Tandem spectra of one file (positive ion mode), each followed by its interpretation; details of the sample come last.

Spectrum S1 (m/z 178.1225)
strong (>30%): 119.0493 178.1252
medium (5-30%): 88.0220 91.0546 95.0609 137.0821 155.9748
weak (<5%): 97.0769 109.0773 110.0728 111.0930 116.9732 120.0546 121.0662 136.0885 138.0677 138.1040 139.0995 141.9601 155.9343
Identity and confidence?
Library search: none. No formula scored well. Losses from the precursor: C3H9N to 119.0493. Small ions: 121.0662 C8H9O+, 91.0546 C7H7+. Eluted at 444 s.

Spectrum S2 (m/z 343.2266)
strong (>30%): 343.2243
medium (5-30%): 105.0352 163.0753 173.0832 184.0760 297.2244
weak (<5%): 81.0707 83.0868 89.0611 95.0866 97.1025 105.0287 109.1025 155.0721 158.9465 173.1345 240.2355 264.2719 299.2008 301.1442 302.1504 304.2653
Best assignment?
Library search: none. No formula scored well. Small ions: 109.1025 C8H13+, 97.1025 C7H13+, 95.0866 C7H11+, 89.0611 C4H9O2+, 83.0868 C6H11+, 81.0707 C6H9+. Eluted at 445 s.

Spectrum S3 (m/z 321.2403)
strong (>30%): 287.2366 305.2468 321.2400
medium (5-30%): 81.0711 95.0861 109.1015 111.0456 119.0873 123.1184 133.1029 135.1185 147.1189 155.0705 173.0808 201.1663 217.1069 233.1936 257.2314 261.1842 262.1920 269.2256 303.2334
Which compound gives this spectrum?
Best ion formula, uncertain: C18H34NaO3+. A better scan would help confirm this. Eluted at 445 s.

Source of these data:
Organism or sample type: Homo sapiens
Instrument: Q Exactive
Preparation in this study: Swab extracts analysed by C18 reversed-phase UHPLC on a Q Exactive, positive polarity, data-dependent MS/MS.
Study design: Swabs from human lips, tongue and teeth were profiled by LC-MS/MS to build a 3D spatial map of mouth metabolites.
Method: C18 RP-UHPLC, Q Exactive, positive mode
Material: mouth swab
Study: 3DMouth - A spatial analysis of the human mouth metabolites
